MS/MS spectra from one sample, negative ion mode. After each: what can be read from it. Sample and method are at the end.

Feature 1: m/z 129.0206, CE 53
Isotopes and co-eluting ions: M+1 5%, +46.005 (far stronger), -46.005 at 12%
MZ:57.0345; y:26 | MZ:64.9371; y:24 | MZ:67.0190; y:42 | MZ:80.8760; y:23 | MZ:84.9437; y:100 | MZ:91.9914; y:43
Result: Small ions: 67.0190 C4H3O-, 57.0345 C3H5O-. No formula scored well. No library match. Eluted at 7.9 min.

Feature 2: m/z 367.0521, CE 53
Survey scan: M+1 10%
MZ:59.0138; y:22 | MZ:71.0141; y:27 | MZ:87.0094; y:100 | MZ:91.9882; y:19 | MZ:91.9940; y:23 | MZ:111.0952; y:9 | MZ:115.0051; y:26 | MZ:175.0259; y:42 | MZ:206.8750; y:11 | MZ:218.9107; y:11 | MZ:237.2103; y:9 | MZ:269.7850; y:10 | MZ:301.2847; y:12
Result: Small ions: 71.0141 C3H3O2-, 59.0138 C2H3O2-. No formula scored well. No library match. Eluted at 7.7 min.

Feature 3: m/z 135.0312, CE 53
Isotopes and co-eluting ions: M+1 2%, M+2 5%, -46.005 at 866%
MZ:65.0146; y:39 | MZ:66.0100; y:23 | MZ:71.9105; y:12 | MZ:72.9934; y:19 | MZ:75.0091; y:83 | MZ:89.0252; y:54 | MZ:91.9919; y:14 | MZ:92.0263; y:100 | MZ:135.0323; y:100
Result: Ion formula C5H3N4O-; adduct and structure open. Eluted at 8.6 min.

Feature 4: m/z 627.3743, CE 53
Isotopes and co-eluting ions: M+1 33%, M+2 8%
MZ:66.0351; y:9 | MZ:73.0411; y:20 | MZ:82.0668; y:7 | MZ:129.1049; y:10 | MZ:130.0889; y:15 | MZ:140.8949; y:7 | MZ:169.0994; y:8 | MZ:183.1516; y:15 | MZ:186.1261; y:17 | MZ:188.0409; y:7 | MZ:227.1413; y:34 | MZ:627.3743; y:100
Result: Small ions: 73.0411 C2H5N2O-, 66.0351 C4H4N-. No formula scored well. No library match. Eluted at 8.3 min.

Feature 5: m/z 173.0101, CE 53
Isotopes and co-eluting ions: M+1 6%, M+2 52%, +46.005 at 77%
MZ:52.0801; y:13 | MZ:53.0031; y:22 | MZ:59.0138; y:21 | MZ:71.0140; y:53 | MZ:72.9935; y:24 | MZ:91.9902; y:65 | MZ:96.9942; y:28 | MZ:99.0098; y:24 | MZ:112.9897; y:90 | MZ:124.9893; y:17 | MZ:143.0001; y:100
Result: Ion formula C6H5O6-; adduct and structure open. Likely class: Lactones. (p = 0.92). Eluted at 7.8 min.
Peak formulas, by exact mass: 53.0031 C3HO-; 59.0138 C2H3O2-; 71.0140 C3H3O2-; 72.9935 C2HO3-; 96.9942 C4HO3- loss of C2H4O3; 99.0098 C4H3O3- loss of C2H2O3

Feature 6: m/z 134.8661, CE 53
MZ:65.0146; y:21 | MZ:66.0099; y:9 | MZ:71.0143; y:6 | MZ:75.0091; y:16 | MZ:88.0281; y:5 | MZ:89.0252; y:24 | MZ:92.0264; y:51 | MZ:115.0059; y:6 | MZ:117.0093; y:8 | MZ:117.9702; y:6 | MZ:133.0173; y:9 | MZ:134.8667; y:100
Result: No formula scored well. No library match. Eluted at 7.9 min.

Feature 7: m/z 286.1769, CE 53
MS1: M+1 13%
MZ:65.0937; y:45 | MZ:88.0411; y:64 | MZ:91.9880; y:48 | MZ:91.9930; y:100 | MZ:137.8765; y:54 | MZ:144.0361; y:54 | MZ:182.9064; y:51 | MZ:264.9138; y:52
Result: Ion formula probably C13H24N3O4-. This scan alone may not settle the call. Some main peaks are unassigned, so the spectrum may be mixed. Eluted at 8.6 min.

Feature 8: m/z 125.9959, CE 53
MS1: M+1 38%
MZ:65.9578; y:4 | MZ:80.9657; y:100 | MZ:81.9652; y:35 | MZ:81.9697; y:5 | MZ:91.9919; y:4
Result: Likely inorganic or metal-containing ion. (p = 0.80). Eluted at 8.1 min.

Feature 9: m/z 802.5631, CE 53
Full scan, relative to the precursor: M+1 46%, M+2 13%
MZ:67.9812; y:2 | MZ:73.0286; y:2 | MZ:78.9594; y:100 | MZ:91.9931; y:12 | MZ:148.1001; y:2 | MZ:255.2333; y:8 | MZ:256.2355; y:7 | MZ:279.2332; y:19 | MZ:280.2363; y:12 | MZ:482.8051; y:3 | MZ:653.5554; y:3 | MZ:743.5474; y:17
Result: Likely formula C42H80NO8P ([M+HCOO]-, ion C43H81NO10P-). Likely class: Glycerophospholipids. This scan alone may not settle the call. (p = 0.83). Eluted at 8.3 min.
Peak formulas, by exact mass: 78.9594 O3P-; 255.2333 C16H31O2-; 279.2332 C18H31O2-; 743.5474 C41H78NO8P-•

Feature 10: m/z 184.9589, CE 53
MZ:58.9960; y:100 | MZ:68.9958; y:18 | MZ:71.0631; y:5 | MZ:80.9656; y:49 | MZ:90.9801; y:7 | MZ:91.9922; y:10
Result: Formula candidates: C3H5O5S2- (58% of fragment height). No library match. Eluted at 7.9 min.

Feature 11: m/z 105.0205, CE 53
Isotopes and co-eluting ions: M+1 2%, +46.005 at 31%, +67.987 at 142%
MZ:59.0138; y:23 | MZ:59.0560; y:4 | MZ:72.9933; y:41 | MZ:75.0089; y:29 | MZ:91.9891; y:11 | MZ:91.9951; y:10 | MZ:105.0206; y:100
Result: Precursor loses CH2O to 75.0089, CH4O to 72.9933. Small ions: 75.0089 C2H3O3-, 72.9933 C2HO3-, 59.0138 C2H3O2-. No formula scored well. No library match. Eluted at 8.0 min.

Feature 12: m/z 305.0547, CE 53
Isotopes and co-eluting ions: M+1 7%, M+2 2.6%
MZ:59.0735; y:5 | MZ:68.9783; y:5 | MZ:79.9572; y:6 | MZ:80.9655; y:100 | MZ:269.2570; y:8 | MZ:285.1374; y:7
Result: Likely inorganic or metal-containing ion. (p = 0.65). Eluted at 8.1 min.

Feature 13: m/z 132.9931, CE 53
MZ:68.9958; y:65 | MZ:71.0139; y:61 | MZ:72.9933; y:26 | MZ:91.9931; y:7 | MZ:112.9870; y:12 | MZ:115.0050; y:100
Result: Small ions: 71.0139 C3H3O2-. No formula scored well. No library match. The spectrum may be mixed. Eluted at 8.5 min.

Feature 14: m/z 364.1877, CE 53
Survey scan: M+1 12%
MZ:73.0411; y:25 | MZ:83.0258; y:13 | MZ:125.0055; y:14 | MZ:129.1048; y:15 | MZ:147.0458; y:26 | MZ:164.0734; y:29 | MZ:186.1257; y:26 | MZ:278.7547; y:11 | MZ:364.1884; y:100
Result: Ion formula C18H26N3O5-; adduct and structure open. Likely class: Polypeptides. (p = 0.99). Eluted at 8.6 min.
Peak formulas, by exact mass: 73.0411 C2H5N2O-; 83.0258 C3H3N2O-; 147.0458 C9H7O2-; 186.1257 C8H16N3O2-; 364.1884 C18H26N3O5- (precursor)

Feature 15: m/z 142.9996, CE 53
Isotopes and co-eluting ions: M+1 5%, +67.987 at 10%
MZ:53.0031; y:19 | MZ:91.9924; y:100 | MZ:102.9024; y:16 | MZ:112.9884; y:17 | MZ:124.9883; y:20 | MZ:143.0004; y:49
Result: Precursor loses H2O to 124.9883, CH2O to 112.9884. No formula scored well. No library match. Eluted at 7.8 min.

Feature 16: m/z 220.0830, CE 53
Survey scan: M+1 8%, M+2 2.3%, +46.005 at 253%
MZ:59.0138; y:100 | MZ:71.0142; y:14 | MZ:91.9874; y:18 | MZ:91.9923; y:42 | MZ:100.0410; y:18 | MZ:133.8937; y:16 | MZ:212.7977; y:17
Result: Ion formula probably C8H14NO6-. (p = 0.66). Eluted at 8.6 min.
Peak formulas, by exact mass: 59.0138 C2H3O2-; 71.0142 C3H3O2-; 100.0410 C4H6NO2-
Candidates for C8H15NO6 [M-H]-, with the chance of each: N-Acetyl-D-Mannosamine, CC(=O)NC(C=O)C(O)C(O)C(O)CO 16%; N-acetylglucosamine, CC(=O)NC1C(O)OC(CO)C(O)C1O 7%; not listed 77%

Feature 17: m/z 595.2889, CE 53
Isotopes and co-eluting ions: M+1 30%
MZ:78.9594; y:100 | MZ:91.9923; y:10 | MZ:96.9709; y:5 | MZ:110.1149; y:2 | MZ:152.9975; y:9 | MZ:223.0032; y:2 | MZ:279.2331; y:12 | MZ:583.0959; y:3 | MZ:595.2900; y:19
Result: Likely formula C27H49O12P ([M-H]-, ion C27H48O12P-). (p = 0.80). Eluted at 7.7 min.
Peak formulas, by exact mass: 78.9594 O3P-; 279.2331 C18H31O2-; 595.2900 C27H48O12P- (precursor)

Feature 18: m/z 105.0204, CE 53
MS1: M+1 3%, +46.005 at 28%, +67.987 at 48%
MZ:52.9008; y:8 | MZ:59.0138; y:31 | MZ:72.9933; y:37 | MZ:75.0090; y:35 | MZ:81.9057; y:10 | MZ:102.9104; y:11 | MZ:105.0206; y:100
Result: Precursor loses CH2O to 75.0090, CH4O to 72.9933. Small ions: 75.0090 C2H3O3-, 72.9933 C2HO3-, 59.0138 C2H3O2-. No formula scored well. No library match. Eluted at 8.4 min.

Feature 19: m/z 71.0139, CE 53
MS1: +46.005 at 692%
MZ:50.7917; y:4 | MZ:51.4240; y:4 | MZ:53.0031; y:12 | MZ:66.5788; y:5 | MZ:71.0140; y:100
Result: Ion formula probably C3H3O2-. This scan alone may not settle the call. Eluted at 8.0 min.

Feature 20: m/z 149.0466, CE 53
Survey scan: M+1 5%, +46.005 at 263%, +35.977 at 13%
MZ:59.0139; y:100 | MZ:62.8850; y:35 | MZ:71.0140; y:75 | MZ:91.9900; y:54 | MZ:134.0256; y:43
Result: Ion formula probably C5H9O5-. (p = 0.70). Eluted at 7.9 min.
Peak formulas, by exact mass: 59.0139 C2H3O2- loss of C3H6O3; 71.0140 C3H3O2- loss of C2H6O3

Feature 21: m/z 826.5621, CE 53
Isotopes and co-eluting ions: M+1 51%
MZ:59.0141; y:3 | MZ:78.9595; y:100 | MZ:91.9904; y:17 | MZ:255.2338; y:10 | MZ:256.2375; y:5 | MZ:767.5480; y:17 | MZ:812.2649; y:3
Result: Ion formula probably C45H81NO10P-. This scan alone may not settle the call. (p = 0.69). Eluted at 8.2 min.
Peak formulas, by exact mass: 78.9595 O3P-; 255.2338 C16H31O2-; 767.5480 C43H78NO8P-•

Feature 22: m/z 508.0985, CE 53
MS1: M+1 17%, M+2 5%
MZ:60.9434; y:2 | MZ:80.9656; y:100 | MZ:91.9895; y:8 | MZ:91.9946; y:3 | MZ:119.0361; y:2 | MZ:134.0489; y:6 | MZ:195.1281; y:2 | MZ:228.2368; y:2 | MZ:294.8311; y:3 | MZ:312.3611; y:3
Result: No formula scored well. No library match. Eluted at 8.2 min.

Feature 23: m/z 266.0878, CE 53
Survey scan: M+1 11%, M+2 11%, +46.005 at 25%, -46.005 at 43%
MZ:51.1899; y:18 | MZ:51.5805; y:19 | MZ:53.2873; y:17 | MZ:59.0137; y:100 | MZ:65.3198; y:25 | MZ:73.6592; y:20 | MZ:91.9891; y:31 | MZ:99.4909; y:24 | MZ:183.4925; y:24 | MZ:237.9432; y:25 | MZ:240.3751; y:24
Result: Ion formula C9H16NO8-; adduct and structure open. This scan alone may not settle the call. Some main peaks are unassigned, so the spectrum may be mixed. Eluted at 8.5 min.

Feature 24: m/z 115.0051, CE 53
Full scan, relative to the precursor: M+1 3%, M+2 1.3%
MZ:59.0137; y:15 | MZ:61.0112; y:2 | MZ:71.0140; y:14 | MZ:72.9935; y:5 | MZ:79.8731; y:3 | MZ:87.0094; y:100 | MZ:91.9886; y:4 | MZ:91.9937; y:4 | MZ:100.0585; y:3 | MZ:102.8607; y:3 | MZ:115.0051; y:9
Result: Precursor loses CO to 87.0094. Small ions: 72.9935 C2HO3-, 71.0140 C3H3O2-, 59.0137 C2H3O2-. No formula scored well. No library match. Eluted at 7.8 min.

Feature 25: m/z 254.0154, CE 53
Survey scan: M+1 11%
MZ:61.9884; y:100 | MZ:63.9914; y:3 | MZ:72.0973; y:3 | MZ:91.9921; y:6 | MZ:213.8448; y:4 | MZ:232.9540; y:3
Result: Formula candidates: C7H12NO5S2- (50% of fragment height). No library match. Eluted at 7.8 min.

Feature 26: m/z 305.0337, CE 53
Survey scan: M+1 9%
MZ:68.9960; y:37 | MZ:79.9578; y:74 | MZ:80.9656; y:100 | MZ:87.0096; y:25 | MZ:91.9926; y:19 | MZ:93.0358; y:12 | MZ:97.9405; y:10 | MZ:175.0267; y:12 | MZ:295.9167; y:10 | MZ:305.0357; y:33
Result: Ion formula probably C11H13O8S-. (p = 0.66). Eluted at 7.9 min.
Peak formulas, by exact mass: 80.9656 HO3S-; 87.0096 C3H3O3-; 305.0357 C11H13O8S- (precursor)

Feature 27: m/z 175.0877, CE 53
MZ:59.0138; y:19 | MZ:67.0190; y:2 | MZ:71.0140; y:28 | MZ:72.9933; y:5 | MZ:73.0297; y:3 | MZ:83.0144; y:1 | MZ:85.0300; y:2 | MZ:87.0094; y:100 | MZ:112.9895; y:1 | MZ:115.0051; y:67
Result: No formula scored well. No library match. The spectrum may be mixed. Eluted at 7.8 min.

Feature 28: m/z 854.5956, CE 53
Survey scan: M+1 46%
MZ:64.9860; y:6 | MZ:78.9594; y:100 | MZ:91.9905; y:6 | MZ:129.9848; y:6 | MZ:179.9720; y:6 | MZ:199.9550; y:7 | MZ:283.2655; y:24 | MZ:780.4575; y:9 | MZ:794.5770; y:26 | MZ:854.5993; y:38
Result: Ion formula probably C47H85NO10P-. (p = 0.77). Eluted at 8.1 min.
Peak formulas, by exact mass: 78.9594 O3P-; 283.2655 C18H35O2-; 854.5993 C47H85NO10P- (precursor)

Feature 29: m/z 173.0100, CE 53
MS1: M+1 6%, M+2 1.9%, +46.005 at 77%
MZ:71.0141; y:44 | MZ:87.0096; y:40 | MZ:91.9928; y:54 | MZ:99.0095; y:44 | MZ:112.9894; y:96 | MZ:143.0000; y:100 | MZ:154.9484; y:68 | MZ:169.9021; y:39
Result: Ion formula C6H5O6-; adduct and structure open. Eluted at 8.6 min.

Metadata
Organism or sample type: Mus musculus
Mass spectrometer: Thermo Q Exactive Orbitrap
Study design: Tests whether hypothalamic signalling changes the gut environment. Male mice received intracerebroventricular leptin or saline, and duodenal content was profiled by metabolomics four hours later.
Material: duodenum intestinal content
Treatment: vehicle (saline)
Time: 4 h after injection
Sample metadata: sample source: Intestinal content; treatment group: Vehicle
Project: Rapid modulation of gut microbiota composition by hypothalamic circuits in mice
